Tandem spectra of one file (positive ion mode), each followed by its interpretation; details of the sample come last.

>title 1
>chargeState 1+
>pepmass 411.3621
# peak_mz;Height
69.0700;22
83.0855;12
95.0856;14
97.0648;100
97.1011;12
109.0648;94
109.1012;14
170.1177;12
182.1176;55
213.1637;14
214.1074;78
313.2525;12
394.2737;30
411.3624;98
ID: Best ion formula, uncertain: C29H47O+. Another ion of the same compound would help confirm this. Confidence 0.75. Eluted at 10.3 min.
Annotated peaks: m/z 69.0700 C5H9+; m/z 83.0855 C6H11+; m/z 95.0856 C7H11+; m/z 97.0648 C6H9O+; m/z 97.1011 C7H13+; m/z 109.0648 C7H9O+; m/z 109.1012 C8H13+; m/z 213.1637 C16H21+ (C13H26O lost); m/z 313.2525 C22H33O+ (C7H14 lost); m/z 411.3624 C29H47O+ (precursor)

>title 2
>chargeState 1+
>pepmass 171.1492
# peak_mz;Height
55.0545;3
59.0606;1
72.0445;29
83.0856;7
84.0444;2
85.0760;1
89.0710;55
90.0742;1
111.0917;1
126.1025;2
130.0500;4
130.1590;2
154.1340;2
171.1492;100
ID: Ion C9H19N2O+, likely [M+H]+ of C9H18N2O; structure open. Confidence 0.89. Eluted at 10.4 min.
Annotated peaks: m/z 55.0545 C4H7+ (C5H12N2O lost); m/z 72.0445 C3H6NO+ (C6H13N lost); m/z 83.0856 C6H11+ (C3H8N2O lost); m/z 89.0710 C3H9N2O+ (C6H10 lost); m/z 171.1492 C9H19N2O+ (precursor)
Ranked candidates for C9H18N2O [M+H]+: 0.28 3-Cyclohexyl-1,1-dimethylurea, CN(C)C(=O)NC1CCCCC1; 0.72 not listed

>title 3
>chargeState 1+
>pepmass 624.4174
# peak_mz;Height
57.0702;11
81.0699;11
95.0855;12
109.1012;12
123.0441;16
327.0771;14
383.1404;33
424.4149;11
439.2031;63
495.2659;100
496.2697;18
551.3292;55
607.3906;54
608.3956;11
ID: Best ion formula, uncertain: C38H59NO4P+. Confidence 0.64. Eluted at 10.5 min.
Annotated peaks: m/z 57.0702 C4H9+; m/z 81.0699 C6H9+; m/z 95.0855 C7H11+; m/z 109.1012 C8H13+; m/z 383.1404 C22H24O4P+; m/z 439.2031 C26H32O4P+ (C12H27N lost); m/z 495.2659 C30H40O4P+ (C8H19N lost); m/z 551.3292 C34H48O4P+ (C4H11N lost); m/z 607.3906 C38H56O4P+ (NH3 lost)
Ranked candidates for C38H55O4P [M+NH4]+: 0.17 CC(C)(C)c1ccc(OP(=O)(Oc2ccc(C(C)(C)C)cc2C(C)(C)C)Oc2ccc(C(C)(C)C)cc2C(C)(C)C)cc1 (in silico); 0.83 not listed

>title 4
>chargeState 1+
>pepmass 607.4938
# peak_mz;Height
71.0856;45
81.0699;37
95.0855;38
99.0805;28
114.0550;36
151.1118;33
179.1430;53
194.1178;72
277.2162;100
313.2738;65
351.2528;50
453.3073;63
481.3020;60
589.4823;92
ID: Best ion formula, uncertain: C37H67O6+. Eluted at 10.3 min.
Annotated peaks: m/z 71.0856 C5H11+; m/z 81.0699 C6H9+; m/z 95.0855 C7H11+; m/z 99.0805 C6H11O+; m/z 151.1118 C10H15O+; m/z 179.1430 C12H19O+; m/z 277.2162 C18H29O2+; m/z 313.2738 C19H37O3+; m/z 351.2528 C21H35O4+; m/z 589.4823 C37H65O5+ (H2O lost)

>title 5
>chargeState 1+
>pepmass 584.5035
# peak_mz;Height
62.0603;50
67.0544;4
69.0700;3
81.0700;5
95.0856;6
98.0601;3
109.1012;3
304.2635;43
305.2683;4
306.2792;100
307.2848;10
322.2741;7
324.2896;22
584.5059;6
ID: Ion C38H66NO3+, likely [M+H]+ of C38H65NO3; structure open. Confidence 0.71. Eluted at 10.4 min.
Annotated peaks: m/z 62.0603 C2H8NO+; m/z 81.0700 C6H9+; m/z 95.0856 C7H11+; m/z 304.2635 C20H34NO+; m/z 306.2792 C20H36NO+; m/z 322.2741 C20H36NO2+; m/z 324.2896 C20H38NO2+; m/z 584.5059 C38H66NO3+ (precursor)
Ranked candidates for C38H65NO3 [M+H]+: 0.10 CCC=CCC=CCC=CCCCCCCCC(=O)OCCNC(=O)CCCCCCCC=CCC=CCCCCC (in silico); 0.05 CCC=CCC=CCC=CCCCCCCCC(=O)N(CCO)C(=O)CCCCCCCC=CCC=CCCCCC (in silico); 0.85 not listed

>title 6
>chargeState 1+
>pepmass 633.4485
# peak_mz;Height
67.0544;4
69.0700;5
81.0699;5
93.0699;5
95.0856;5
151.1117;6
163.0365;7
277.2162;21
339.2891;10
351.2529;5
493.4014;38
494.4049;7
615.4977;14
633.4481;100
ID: Ion C39H62NaO5+, likely [M+Na]+ of C39H62O5; structure open. This scan alone may not settle the call. Confidence 0.76. Eluted at 10.3 min.
Annotated peaks: m/z 67.0544 C5H7+; m/z 69.0700 C5H9+; m/z 81.0699 C6H9+; m/z 93.0699 C7H9+; m/z 95.0856 C7H11+; m/z 151.1117 C10H15O+; m/z 163.0365 C7H8NaO3+; m/z 277.2162 C18H29O2+; m/z 339.2891 C21H39O3+; m/z 351.2529 C21H35O4+; m/z 493.4014 C32H54NaO2+ (C7H8O3 lost); m/z 633.4481 C39H62NaO5+ (precursor)

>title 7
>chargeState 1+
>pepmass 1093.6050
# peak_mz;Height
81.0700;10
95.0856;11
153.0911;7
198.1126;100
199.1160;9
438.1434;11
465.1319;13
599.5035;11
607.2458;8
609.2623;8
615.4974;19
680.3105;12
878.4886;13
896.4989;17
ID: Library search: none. Formula: undetermined. By mass alone: 153.0911 C9H13O2+, 95.0856 C7H11+, 81.0700 C6H9+. Eluted at 10.4 min.

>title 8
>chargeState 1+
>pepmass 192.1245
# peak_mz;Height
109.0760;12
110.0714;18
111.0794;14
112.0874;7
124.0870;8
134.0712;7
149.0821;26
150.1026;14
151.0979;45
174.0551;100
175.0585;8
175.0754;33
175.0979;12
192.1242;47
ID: Best ion formula, uncertain: C9H14N5+. Confidence 0.58. Eluted at 10.6 min.
Annotated peaks: m/z 109.0760 C6H9N2+ (C3H5N3 lost); m/z 110.0714 C5H8N3+ (C4H6N2 lost); m/z 112.0874 C5H10N3+ (C4H4N2 lost); m/z 124.0870 C6H10N3+ (C3H4N2 lost); m/z 134.0712 C7H8N3+ (C2H6N2 lost); m/z 149.0821 C7H9N4+ (C2H5N lost); m/z 150.1026 C8H12N3+ (CH2N2 lost); m/z 151.0979 C7H11N4+ (C2H3N lost); m/z 175.0979 C9H11N4+ (NH3 lost); m/z 192.1242 C9H14N5+ (precursor)

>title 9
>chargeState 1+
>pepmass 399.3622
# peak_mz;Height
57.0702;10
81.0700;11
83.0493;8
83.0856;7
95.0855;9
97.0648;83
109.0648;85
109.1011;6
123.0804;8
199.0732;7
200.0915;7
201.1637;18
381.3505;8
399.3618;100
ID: [M+H]+ of C28H46O; best candidate, uncertain: campest-4-en-3-one, CC(C)C(C)CCC(C)C1CCC2C3CCC4=CC(=O)CCC4(C)C3CCC12C. Confidence 0.68. Eluted at 10.5 min.
Annotated peaks: m/z 57.0702 C4H9+; m/z 81.0700 C6H9+; m/z 83.0493 C5H7O+; m/z 83.0856 C6H11+; m/z 95.0855 C7H11+; m/z 97.0648 C6H9O+; m/z 109.0648 C7H9O+; m/z 109.1011 C8H13+; m/z 123.0804 C8H11O+; m/z 201.1637 C15H21+ (C13H26O lost); m/z 399.3618 C28H47O+ (precursor)
Ranked candidates for C28H46O [M+H]+: 0.68 campest-4-en-3-one, CC(C)C(C)CCC(C)C1CCC2C3CCC4=CC(=O)CCC4(C)C3CCC12C; 0.03 CCC(C)CCCC(C)C1CCC2C3CCC4=CC(=O)CCC4(C)C3CCC12C; 0.29 not listed

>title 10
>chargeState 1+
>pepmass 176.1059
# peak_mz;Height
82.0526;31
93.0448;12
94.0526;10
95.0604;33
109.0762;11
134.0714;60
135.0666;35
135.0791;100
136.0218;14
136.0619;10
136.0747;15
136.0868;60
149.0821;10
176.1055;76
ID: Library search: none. Formula: undetermined. By mass alone: 149.0821 C7H9N4+, 136.0868 C7H10N3+, 135.0666 C6H7N4+, 134.0714 C7H8N3+, 109.0762 C6H9N2+. Eluted at 10.6 min.

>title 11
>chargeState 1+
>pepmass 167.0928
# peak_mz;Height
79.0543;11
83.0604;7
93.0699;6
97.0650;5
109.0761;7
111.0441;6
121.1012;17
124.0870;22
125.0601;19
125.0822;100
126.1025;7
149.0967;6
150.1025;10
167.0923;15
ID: Ion C7H11N4O+, likely [M+H]+ of C7H10N4O; structure open. Confidence 0.77. Eluted at 10.3 min.
Annotated peaks: m/z 83.0604 C4H7N2+ (C3H4N2O lost); m/z 109.0761 C6H9N2+ (CH2N2O lost); m/z 124.0870 C6H10N3+ (HNCO lost); m/z 125.0822 C5H9N4+ (C2H2O lost); m/z 167.0923 C7H11N4O+ (precursor)

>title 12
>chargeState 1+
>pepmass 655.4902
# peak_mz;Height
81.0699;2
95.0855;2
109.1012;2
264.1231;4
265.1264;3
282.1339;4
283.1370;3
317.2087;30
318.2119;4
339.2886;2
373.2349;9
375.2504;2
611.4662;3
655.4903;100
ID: Best ion formula, uncertain: C39H68NaO6+. Eluted at 10.4 min.
Annotated peaks: m/z 81.0699 C6H9+; m/z 95.0855 C7H11+; m/z 109.1012 C8H13+; m/z 317.2087 C18H30NaO3+; m/z 339.2886 C21H39O3+; m/z 373.2349 C21H34NaO4+; m/z 375.2504 C21H36NaO4+; m/z 655.4903 C39H68NaO6+ (precursor)

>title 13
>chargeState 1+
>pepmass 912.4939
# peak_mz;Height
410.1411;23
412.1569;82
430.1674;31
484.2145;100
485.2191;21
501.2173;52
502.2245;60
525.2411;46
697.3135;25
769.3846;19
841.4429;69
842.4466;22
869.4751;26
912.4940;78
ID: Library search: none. Formula: undetermined. Eluted at 10.3 min.

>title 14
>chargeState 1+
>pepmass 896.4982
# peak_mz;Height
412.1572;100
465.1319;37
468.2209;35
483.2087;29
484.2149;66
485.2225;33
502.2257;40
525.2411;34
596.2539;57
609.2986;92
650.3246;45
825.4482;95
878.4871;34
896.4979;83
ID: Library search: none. Formula: undetermined. Losses from the precursor: H2O to 878.4871. Eluted at 10.5 min.

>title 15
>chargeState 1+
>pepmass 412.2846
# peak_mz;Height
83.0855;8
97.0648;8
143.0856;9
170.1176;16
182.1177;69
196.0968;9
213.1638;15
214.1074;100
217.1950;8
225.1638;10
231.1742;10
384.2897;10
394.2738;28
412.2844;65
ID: Ion formula C26H38NO3+; adduct and structure open. Likely class: Prenol lipids. Confidence 0.99. Eluted at 10.6 min.
Annotated peaks: m/z 83.0855 C6H11+; m/z 97.0648 C6H9O+; m/z 143.0856 C11H11+; m/z 170.1176 C9H16NO2+; m/z 182.1177 C10H16NO2+; m/z 196.0968 C10H14NO3+; m/z 213.1638 C16H21+ (C10H17NO3 lost); m/z 217.1950 C16H25+ (C10H13NO3 lost); m/z 225.1638 C17H21+ (C9H17NO3 lost); m/z 231.1742 C16H23O+ (C10H15NO2 lost); m/z 384.2897 C25H38NO2+ (CO lost); m/z 394.2738 C26H36NO2+ (H2O lost); m/z 412.2844 C26H38NO3+ (precursor)

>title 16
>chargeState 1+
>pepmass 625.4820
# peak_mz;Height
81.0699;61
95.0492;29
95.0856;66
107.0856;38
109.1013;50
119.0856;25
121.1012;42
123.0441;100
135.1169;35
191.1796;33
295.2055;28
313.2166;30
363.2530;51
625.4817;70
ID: Ion formula C40H65O5+; adduct and structure open. This scan alone may not settle the call. Confidence 0.91. Eluted at 10.5 min.
Annotated peaks: m/z 81.0699 C6H9+; m/z 95.0492 C6H7O+; m/z 95.0856 C7H11+; m/z 107.0856 C8H11+; m/z 109.1013 C8H13+; m/z 119.0856 C9H11+; m/z 123.0441 C7H7O2+; m/z 135.1169 C10H15+; m/z 191.1796 C14H23+; m/z 295.2055 C21H27O+; m/z 313.2166 C21H29O2+; m/z 363.2530 C22H35O4+; m/z 625.4817 C40H65O5+ (precursor)

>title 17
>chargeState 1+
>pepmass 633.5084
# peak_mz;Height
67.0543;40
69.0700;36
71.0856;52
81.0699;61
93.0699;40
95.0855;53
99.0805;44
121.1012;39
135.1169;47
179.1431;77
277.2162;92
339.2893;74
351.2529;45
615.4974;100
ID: Best ion formula, uncertain: C39H69O6+. Eluted at 10.3 min.
Annotated peaks: m/z 67.0543 C5H7+; m/z 69.0700 C5H9+; m/z 71.0856 C5H11+; m/z 81.0699 C6H9+; m/z 93.0699 C7H9+; m/z 95.0855 C7H11+; m/z 99.0805 C6H11O+; m/z 135.1169 C10H15+; m/z 179.1431 C12H19O+; m/z 277.2162 C18H29O2+; m/z 339.2893 C21H39O3+; m/z 351.2529 C21H35O4+; m/z 615.4974 C39H67O5+ (H2O lost)

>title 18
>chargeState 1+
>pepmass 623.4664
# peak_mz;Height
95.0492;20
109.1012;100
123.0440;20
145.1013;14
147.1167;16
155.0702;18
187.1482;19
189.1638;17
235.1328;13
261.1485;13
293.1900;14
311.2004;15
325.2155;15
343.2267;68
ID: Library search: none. Ranked ion formulas (unconfirmed): C40H63O5+ 0.80. Top candidate: [M+H]+ of C40H62O5. Under C40H63O5+: assigned ions: 343.2267 C22H31O3+, 325.2155 C22H29O2+, 311.2004 C21H27O2+, 293.1900 C21H25O+, 261.1485 C16H21O3+, 235.1328 C14H19O3+, 189.1638 C14H21+, 187.1482 C14H19+, 155.0702 C8H11O3+, 147.1167 C11H15+, 145.1013 C11H13+, 123.0440 C7H7O2+, 109.1012 C8H13+, 95.0492 C6H7O+. Eluted at 10.3 min.

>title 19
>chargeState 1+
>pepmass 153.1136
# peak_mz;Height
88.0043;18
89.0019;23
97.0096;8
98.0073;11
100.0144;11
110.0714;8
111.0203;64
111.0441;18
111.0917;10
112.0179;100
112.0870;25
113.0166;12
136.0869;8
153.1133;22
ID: Ion formula C7H13N4+; adduct and structure open. Much of the strong signal is not assigned to this ion. Eluted at 10.3 min.

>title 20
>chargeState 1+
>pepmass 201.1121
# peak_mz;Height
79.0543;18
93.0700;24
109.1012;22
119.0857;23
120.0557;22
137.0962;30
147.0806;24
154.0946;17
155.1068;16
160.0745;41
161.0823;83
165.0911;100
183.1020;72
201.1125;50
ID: Ion C10H17O4+, likely [M+H]+ of C10H16O4; structure open. Confidence 0.84. Eluted at 10.4 min.
Annotated peaks: m/z 79.0543 C6H7+ (C4H10O4 lost); m/z 93.0700 C7H9+ (C3H8O4 lost); m/z 109.1012 C8H13+ (C2H4O4 lost); m/z 119.0857 C9H11+ (CH6O4 lost); m/z 137.0962 C9H13O+ (CH2O2 + H2O lost); m/z 147.0806 C10H11O+ (3 H2O lost); m/z 155.1068 C9H15O2+ (CH2O2 lost); m/z 165.0911 C10H13O2+ (2 H2O lost); m/z 183.1020 C10H15O3+ (H2O lost); m/z 201.1125 C10H17O4+ (precursor)

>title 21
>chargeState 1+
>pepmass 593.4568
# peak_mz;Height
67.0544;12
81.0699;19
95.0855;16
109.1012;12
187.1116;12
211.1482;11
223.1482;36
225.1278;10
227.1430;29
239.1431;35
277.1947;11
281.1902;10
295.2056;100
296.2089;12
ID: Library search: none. Ranked ion formulas (unconfirmed): C39H61O4+ 0.88. Under C39H61O4+: peaks explained: 295.2056 C21H27O+, 281.1902 C20H25O+, 277.1947 C21H25+, 239.1431 C17H19O+, 227.1430 C16H19O+, 225.1278 C16H17O+, 223.1482 C17H19+, 211.1482 C16H19+, 187.1116 C13H15O+, 109.1012 C8H13+, 95.0855 C7H11+, 81.0699 C6H9+, 67.0544 C5H7+. Eluted at 10.6 min.

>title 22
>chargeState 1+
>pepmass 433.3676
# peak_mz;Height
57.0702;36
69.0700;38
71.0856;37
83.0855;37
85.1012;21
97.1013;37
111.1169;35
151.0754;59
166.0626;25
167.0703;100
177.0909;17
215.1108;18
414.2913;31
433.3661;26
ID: Ion C28H49O3+, likely [M+H]+ of C28H48O3; structure open. This scan alone may not settle the call. Confidence 0.70. Eluted at 10.3 min.
Annotated peaks: m/z 57.0702 C4H9+; m/z 69.0700 C5H9+; m/z 71.0856 C5H11+; m/z 83.0855 C6H11+; m/z 85.1012 C6H13+; m/z 97.1013 C7H13+; m/z 111.1169 C8H15+; m/z 151.0754 C9H11O2+; m/z 166.0626 C9H10O3+•; m/z 167.0703 C9H11O3+; m/z 177.0909 C11H13O2+; m/z 433.3661 C28H49O3+ (precursor)

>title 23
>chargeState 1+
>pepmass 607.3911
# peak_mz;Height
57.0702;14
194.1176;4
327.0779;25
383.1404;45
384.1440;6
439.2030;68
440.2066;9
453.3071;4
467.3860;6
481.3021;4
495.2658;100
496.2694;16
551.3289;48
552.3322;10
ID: Ion C38H56O4P+, likely [M+H]+ of C38H55O4P; structure open. Likely class: Organic phosphoric acids and derivatives. Confidence 0.84. Eluted at 10.5 min.
Annotated peaks: m/z 57.0702 C4H9+; m/z 327.0779 C18H16O4P+; m/z 383.1404 C22H24O4P+; m/z 439.2030 C26H32O4P+ (C12H24 lost); m/z 495.2658 C30H40O4P+ (C8H16 lost); m/z 551.3289 C34H48O4P+ (C4H8 lost)
Ranked candidates for C38H55O4P [M+H]+: 0.20 CC(C)(C)c1ccc(OP(=O)(Oc2ccc(C(C)(C)C)cc2C(C)(C)C)Oc2ccc(C(C)(C)C)cc2C(C)(C)C)cc1 (in silico); 0.80 not listed

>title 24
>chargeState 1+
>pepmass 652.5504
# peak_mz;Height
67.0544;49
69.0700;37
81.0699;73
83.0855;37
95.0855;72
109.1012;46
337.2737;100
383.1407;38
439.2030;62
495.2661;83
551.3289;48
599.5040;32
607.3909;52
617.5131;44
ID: Best ion formula, uncertain: C39H74NO6+. Eluted at 10.5 min.
Annotated peaks: m/z 67.0544 C5H7+; m/z 69.0700 C5H9+; m/z 81.0699 C6H9+; m/z 83.0855 C6H11+; m/z 95.0855 C7H11+; m/z 109.1012 C8H13+; m/z 337.2737 C21H37O3+; m/z 599.5040 C39H67O4+ (2 H2O + NH3 lost); m/z 617.5131 C39H69O5+ (H2O + NH3 lost)

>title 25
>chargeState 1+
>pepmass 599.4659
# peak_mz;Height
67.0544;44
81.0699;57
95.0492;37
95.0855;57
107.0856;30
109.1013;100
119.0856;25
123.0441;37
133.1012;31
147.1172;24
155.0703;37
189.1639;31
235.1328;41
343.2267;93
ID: Best ion formula, uncertain: C38H63O5+. Confidence 0.64. Eluted at 10.6 min.
Annotated peaks: m/z 67.0544 C5H7+; m/z 81.0699 C6H9+; m/z 95.0492 C6H7O+; m/z 95.0855 C7H11+; m/z 107.0856 C8H11+; m/z 109.1013 C8H13+; m/z 119.0856 C9H11+; m/z 123.0441 C7H7O2+; m/z 133.1012 C10H13+; m/z 147.1172 C11H15+; m/z 155.0703 C8H11O3+; m/z 189.1639 C14H21+; m/z 235.1328 C14H19O3+; m/z 343.2267 C22H31O3+

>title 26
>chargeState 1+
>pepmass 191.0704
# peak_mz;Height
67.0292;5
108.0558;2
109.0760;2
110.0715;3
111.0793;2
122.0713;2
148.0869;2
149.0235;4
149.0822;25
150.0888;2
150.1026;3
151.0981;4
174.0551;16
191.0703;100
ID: Ion formula C11H11O3+; adduct and structure open. Another ion of the same compound would help confirm this. Eluted at 10.5 min.

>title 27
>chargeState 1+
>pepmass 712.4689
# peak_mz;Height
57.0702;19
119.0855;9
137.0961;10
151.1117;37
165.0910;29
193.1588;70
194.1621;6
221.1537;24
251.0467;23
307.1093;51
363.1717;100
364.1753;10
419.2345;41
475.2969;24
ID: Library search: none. Ranked ion formulas (unconfirmed): C42H67NO6P+ 0.11. By mass alone: 165.0910 C10H13O2+, 151.1117 C10H15O+, 137.0961 C9H13O+, 119.0855 C9H11+, 57.0702 C4H9+. Eluted at 10.3 min.

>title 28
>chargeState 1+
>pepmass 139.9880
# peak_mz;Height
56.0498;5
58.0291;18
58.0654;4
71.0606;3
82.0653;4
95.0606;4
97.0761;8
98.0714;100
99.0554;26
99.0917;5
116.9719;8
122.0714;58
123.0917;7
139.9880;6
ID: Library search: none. Formula: undetermined. Eluted at 10.5 min.

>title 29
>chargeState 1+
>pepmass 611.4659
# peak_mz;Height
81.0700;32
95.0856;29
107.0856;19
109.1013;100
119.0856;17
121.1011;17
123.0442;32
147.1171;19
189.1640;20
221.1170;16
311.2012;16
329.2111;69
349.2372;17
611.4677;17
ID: Best ion formula, uncertain: C39H63O5+. Another ion of the same compound would help confirm this. Confidence 0.71. Eluted at 10.5 min.
Annotated peaks: m/z 81.0700 C6H9+; m/z 95.0856 C7H11+; m/z 107.0856 C8H11+; m/z 109.1013 C8H13+; m/z 119.0856 C9H11+; m/z 123.0442 C7H7O2+; m/z 147.1171 C11H15+; m/z 189.1640 C14H21+; m/z 221.1170 C13H17O3+; m/z 311.2012 C21H27O2+; m/z 329.2111 C21H29O3+; m/z 349.2372 C21H33O4+; m/z 611.4677 C39H63O5+ (precursor)

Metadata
Sample origin: Alternaria
Acquired on: Q Exactive
This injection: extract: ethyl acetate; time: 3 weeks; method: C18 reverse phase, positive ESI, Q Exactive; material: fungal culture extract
Data set: Chemical and Genetic Fungal Diversity
